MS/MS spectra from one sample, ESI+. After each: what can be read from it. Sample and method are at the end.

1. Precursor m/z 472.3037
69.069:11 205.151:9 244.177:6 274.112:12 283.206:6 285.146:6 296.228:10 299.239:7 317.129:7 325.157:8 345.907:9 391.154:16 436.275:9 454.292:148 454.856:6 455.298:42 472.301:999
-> Best ion formula, uncertain: C26H43NNaO5+. Estimated probability 0.55.
Assigned peaks: m/z 472.301 C26H43NNaO5+ precursor | m/z 454.292 C26H41NNaO4+ (loss of H2O) | m/z 285.146 C16H22NaO3+ | m/z 283.206 C20H27O+ | m/z 69.069 C5H9+

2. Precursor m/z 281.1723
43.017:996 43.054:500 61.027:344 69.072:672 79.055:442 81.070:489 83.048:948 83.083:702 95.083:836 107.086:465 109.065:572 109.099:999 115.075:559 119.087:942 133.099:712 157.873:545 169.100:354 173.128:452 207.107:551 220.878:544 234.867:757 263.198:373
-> Low-mass fragments fit 115.075 C6H11O2+, 81.070 C6H9+, 79.055 C6H7+, 43.054 C3H7+, 43.017 C2H3O+.

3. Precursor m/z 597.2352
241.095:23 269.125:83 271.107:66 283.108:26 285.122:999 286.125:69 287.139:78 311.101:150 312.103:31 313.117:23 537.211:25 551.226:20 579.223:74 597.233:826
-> Likely formula C33H32N4O7 ([M+H]+, ion C33H33N4O7+). Estimated probability 0.81.
Assigned peaks: m/z 597.233 C33H33N4O7+ precursor | m/z 579.223 C33H31N4O6+ (loss of H2O) | m/z 311.101 C17H15N2O4+ | m/z 287.139 C16H19N2O3+ | m/z 285.122 C16H17N2O3+ | m/z 271.107 C15H15N2O3+

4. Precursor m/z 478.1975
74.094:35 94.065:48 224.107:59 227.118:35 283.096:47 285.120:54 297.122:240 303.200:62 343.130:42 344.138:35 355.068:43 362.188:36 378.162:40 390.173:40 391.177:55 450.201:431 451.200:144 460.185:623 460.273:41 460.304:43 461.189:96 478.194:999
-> Best ion formula, uncertain: C26H28N3O6+. Estimated probability 0.87.
Ranked candidates for C26H27N3O6 [M+H]+: CC1(C)C=Cc2c(ccc(C3=CC45NC(=O)C6(CCCN6C4=O)CC5C(C)(C)C3=O)c2[N+](=O)[O-])O1: 0.11 | not listed: 0.89
Assigned peaks: m/z 478.194 C26H28N3O6+ precursor | m/z 460.185 C26H26N3O5+ (loss of H2O) | m/z 450.201 C25H28N3O5+ (loss of CO) | m/z 344.138 C21H18N3O2+ | m/z 297.122 C17H17N2O3+ | m/z 283.096 C17H15O4+ | m/z 227.118 C14H15N2O+ | m/z 94.065 C6H8N+

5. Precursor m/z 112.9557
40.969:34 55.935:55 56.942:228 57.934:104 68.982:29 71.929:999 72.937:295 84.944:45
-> Likely inorganic or metal-containing ion. Estimated probability 0.80.

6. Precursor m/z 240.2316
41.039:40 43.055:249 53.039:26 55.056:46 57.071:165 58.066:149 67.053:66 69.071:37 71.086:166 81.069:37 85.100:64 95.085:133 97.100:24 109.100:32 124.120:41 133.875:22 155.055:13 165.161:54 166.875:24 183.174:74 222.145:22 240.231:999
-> Low-mass fragments fit 109.100 C8H13+, 67.053 C5H7+, 53.039 C4H5+, 43.055 C3H7+, 41.039 C3H5+.

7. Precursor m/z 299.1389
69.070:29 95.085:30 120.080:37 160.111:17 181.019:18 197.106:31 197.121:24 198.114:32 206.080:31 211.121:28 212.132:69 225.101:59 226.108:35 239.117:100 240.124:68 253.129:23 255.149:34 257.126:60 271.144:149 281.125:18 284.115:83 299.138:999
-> Best ion formula, uncertain: C17H19N2O3+. The call may need more than this one scan. Estimated probability 0.61.
Assigned peaks: m/z 299.138 C17H19N2O3+ precursor | m/z 284.115 C16H16N2O3+• | m/z 271.144 C16H19N2O2+ (loss of CO) | m/z 255.149 C16H19N2O+ (loss of CO2) | m/z 240.124 C15H16N2O+• | m/z 239.117 C15H15N2O+ (loss of C2H4O2) | m/z 225.101 C14H13N2O+ (loss of C3H6O2) | m/z 206.080 C11H12NO3+ (loss of C6H7N) | m/z 198.114 C13H14N2+• | m/z 197.106 C13H13N2+ | m/z 160.111 C11H14N+ | m/z 120.080 C8H10N+ | m/z 95.085 C7H11+ | m/z 69.070 C5H9+

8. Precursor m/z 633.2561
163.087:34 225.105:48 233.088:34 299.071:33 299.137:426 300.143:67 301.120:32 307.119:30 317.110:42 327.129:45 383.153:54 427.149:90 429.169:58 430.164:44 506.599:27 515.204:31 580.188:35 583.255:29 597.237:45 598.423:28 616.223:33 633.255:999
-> Best ion formula, uncertain: C33H37N4O9+. The call may need more than this one scan. Estimated probability 0.63.
Assigned peaks: m/z 633.255 C33H37N4O9+ precursor | m/z 430.164 C26H24NO5+ | m/z 429.169 C27H25O5+ | m/z 427.149 C22H23N2O7+ | m/z 327.129 C13H19N4O6+ | m/z 307.119 C17H15N4O2+ | m/z 299.137 C14H21NO6+• | m/z 233.088 C7H13N4O5+ | m/z 163.087 C9H11N2O+

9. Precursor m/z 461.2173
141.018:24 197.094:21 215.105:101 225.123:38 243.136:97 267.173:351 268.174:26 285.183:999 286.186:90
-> Likely formula C25H32O8 ([M+H]+, ion C25H33O8+). Estimated probability 0.86.
Assigned peaks: m/z 285.183 C19H25O2+ | m/z 267.173 C19H23O+ | m/z 243.136 C16H19O2+

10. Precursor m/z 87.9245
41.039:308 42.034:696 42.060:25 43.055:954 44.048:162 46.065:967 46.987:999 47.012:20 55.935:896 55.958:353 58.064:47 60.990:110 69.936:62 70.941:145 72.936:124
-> No annotation.

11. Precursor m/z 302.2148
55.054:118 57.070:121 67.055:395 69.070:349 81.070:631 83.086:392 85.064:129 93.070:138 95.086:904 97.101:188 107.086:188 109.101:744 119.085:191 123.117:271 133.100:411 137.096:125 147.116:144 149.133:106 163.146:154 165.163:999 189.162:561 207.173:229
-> Best ion formula, uncertain: C16H32NO2S+. Estimated probability 0.81.
Assigned peaks: m/z 207.173 C14H23O+ (loss of C2H9NOS) | m/z 189.162 C14H21+ | m/z 165.163 C12H21+ | m/z 149.133 C11H17+ | m/z 147.116 C11H15+ | m/z 137.096 C9H13O+ | m/z 133.100 C10H13+ | m/z 123.117 C9H15+ | m/z 119.085 C9H11+ | m/z 109.101 C8H13+ | m/z 107.086 C8H11+ | m/z 97.101 C7H13+ | m/z 95.086 C7H11+ | m/z 93.070 C7H9+ | m/z 85.064 C5H9O+ | m/z 83.086 C6H11+ | m/z 81.070 C6H9+ | m/z 69.070 C5H9+ | m/z 67.055 C5H7+ | m/z 57.070 C4H9+ | m/z 55.054 C4H7+

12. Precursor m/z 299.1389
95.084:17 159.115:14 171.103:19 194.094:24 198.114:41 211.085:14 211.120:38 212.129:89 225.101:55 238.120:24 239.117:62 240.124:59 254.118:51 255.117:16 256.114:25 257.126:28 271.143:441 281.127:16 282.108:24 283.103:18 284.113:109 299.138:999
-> Tentative formulas, best first: C17H19N2O3+, score 0.95. Top candidate: [M+H]+ of C17H18N2O3. Assuming C17H19N2O3+: main product ions: 271.143 C16H19N2O2+, 254.118 C16H16NO2+, 239.117 C15H15N2O+, 225.101 C14H13N2O+. Precursor loses CO to 271.143, CH3NO to 254.118, C2H4O2 to 239.117.

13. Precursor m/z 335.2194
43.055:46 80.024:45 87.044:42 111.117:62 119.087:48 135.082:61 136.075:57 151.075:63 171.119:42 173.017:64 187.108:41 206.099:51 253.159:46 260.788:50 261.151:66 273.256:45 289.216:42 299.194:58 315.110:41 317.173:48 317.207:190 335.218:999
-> Best ion formula, uncertain: C18H32NaO4+.

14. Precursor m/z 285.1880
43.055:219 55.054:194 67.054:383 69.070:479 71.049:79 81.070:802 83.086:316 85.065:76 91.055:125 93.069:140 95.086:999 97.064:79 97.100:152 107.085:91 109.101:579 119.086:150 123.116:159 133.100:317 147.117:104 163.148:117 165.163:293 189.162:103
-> Tentative formulas, best first: C16H29O2S+, score 0.21. Low-mass fragments fit 165.163 C12H21+, 163.148 C12H19+, 123.116 C9H15+, 109.101 C8H13+, 107.085 C8H11+, 97.100 C7H13+, 95.086 C7H11+, 93.069 C7H9+, 85.065 C5H9O+, 83.086 C6H11+, 81.070 C6H9+, 71.049 C4H7O+, 69.070 C5H9+, 67.054 C5H7+, 55.054 C4H7+, 43.055 C3H7+.

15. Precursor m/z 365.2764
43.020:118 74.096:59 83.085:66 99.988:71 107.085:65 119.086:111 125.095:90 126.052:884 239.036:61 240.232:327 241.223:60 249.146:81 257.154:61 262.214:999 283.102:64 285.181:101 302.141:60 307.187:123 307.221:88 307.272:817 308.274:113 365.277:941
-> Likely Lauramidopropyl betaine, CCCCCCCCCCCC(=O)NCCC[N+](C)(C)CC(=O)[O-] or a close isomer (C19H38N2O3, [M+Na]+). Class: Carboxylic acids and derivatives. Estimated probability 0.88.
Ranked candidates for C19H38N2O3 [M+Na]+: Lauramidopropyl betaine, CCCCCCCCCCCC(=O)NCCC[N+](C)(C)CC(=O)[O-]: 0.88 | not listed: 0.12
Assigned peaks: m/z 365.277 C19H38N2NaO3+ precursor | m/z 307.272 C17H36N2NaO+ (loss of C2H2O2) | m/z 262.214 C15H29NNaO+ | m/z 249.146 C13H22NaO3+ | m/z 240.232 C15H30NO+ | m/z 126.052 C4H9NNaO2+ | m/z 125.095 C8H13O+ | m/z 119.086 C9H11+ | m/z 107.085 C8H11+ | m/z 83.085 C6H11+ | m/z 74.096 C4H12N+

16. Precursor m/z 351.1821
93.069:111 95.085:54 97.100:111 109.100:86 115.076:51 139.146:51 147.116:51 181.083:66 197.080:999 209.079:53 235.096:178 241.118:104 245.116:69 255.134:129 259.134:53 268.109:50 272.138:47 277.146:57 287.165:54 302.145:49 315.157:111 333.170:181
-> Likely formula C19H26O6 ([M+H]+, ion C19H27O6+). Estimated probability 0.78.
Assigned peaks: m/z 333.170 C19H25O5+ (loss of H2O) | m/z 287.165 C18H23O3+ (loss of CH2O2 + H2O) | m/z 245.116 C15H17O3+ | m/z 235.096 C13H15O4+ | m/z 197.080 C10H13O4+ | m/z 147.116 C11H15+ | m/z 115.076 C6H11O2+ | m/z 109.100 C8H13+ | m/z 97.100 C7H13+ | m/z 95.085 C7H11+ | m/z 93.069 C7H9+

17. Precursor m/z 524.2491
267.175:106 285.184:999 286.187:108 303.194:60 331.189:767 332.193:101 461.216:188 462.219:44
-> Likely formula C26H34O10 ([M+NH4]+, ion C26H38NO10+). Class: Prenol lipids. Estimated probability 0.88.
Assigned peaks: m/z 461.216 C25H33O8+ (loss of CH5NO2) | m/z 331.189 C20H27O4+ | m/z 303.194 C19H27O3+ | m/z 285.184 C19H25O2+ | m/z 267.175 C19H23O+

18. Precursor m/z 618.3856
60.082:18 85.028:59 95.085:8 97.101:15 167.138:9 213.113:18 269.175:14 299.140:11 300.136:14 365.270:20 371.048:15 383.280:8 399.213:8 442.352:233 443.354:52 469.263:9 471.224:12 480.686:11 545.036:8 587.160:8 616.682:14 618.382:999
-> Precursor loses C6H8O6 to 442.352. Low-mass fragments fit 97.101 C7H13+, 85.028 C4H5O2+.

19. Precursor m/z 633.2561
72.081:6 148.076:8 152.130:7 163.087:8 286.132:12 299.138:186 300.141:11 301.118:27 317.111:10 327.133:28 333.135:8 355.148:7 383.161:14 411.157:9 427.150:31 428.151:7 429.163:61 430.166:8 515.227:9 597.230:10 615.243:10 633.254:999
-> Best ion formula, uncertain: C33H37N4O9+. Estimated probability 0.66.
Assigned peaks: m/z 633.254 C33H37N4O9+ precursor | m/z 615.243 C33H35N4O8+ (loss of H2O) | m/z 429.163 C22H25N2O7+ | m/z 427.150 C22H23N2O7+ | m/z 411.157 C27H23O4+ | m/z 383.161 C21H23N2O5+ | m/z 327.133 C18H19N2O4+ | m/z 317.111 C16H17N2O5+ | m/z 301.118 C16H17N2O4+ | m/z 299.138 C17H19N2O3+ | m/z 286.132 C19H16N3+ | m/z 163.087 C9H11N2O+ | m/z 148.076 C9H10NO+

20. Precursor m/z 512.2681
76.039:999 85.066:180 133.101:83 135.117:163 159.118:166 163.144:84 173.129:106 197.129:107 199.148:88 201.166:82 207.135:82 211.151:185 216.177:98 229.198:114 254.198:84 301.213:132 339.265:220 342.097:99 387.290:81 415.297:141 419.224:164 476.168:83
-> Best ion formula, uncertain: C26H42NO7S+. Class: Steroids and steroid derivatives. Estimated probability 0.79.
Ranked candidates: CC(CCC(=O)NCC(=O)O)C1CCC2C3C(O)CC4CC(OS(=O)(=O)O)CCC4(C)C3CCC12C as [M+H-H2O]+: 0.10 | CC(CCC(=O)NCC(=O)O)C1CCC2C3CC=C4CC(OS(=O)(=O)O)CCC4(C)C3CCC12C as [M+H]+: 0.06 | not listed: 0.84
Assigned peaks: m/z 419.224 C24H35O4S+ (loss of C2H7NO3) | m/z 387.290 C25H39O3+ | m/z 229.198 C14H29S+ | m/z 216.177 C12H26NS+ | m/z 211.151 C13H23S+ | m/z 199.148 C15H19+ | m/z 135.117 C10H15+ | m/z 133.101 C10H13+ | m/z 76.039 C2H6NO2+

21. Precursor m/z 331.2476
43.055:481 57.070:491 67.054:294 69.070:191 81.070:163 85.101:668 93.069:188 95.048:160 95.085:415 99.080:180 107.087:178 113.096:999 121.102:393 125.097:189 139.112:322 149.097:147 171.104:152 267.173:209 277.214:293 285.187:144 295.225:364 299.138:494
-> Best ion formula, uncertain: C18H35O5+. Estimated probability 0.66.
Assigned peaks: m/z 139.112 C9H15O+ | m/z 125.097 C8H13O+ | m/z 113.096 C7H13O+ | m/z 99.080 C6H11O+ | m/z 95.085 C7H11+ | m/z 95.048 C6H7O+ | m/z 93.069 C7H9+ | m/z 85.101 C6H13+ | m/z 81.070 C6H9+ | m/z 69.070 C5H9+ | m/z 67.054 C5H7+ | m/z 57.070 C4H9+ | m/z 43.055 C3H7+

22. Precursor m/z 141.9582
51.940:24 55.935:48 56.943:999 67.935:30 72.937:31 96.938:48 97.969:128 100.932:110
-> Likely inorganic or metal-containing ion. Estimated probability 0.80.

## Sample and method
Organism: Homo sapiens
MS platform: 6545 Q-TOF LC/MS
Data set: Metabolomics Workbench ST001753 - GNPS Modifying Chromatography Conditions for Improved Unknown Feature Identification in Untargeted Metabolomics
Tags: GNPS
